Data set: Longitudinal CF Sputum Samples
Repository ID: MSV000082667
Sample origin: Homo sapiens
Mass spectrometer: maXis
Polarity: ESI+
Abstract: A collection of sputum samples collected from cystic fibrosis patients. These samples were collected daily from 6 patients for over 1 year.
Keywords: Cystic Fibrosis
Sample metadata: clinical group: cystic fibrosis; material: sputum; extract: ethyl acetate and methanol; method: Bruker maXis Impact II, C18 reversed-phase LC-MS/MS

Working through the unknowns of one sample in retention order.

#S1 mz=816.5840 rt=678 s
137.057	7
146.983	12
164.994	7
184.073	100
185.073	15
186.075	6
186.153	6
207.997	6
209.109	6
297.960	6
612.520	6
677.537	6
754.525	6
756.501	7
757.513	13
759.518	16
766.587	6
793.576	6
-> Tentative composition C48H83NO7P+. This scan alone may not settle the call.

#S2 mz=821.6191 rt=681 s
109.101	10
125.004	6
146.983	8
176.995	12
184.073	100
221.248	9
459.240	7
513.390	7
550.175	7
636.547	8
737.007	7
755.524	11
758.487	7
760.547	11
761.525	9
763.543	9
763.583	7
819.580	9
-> A weak lead: PC O-40:6, C48H86NO7P, [M+H]+. What was isolated is the M+1 isotope of that ion.

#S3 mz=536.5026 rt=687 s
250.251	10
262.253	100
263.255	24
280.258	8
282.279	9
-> Ion formula C34H66NO3+; adduct and structure open. This scan alone may not settle the call.
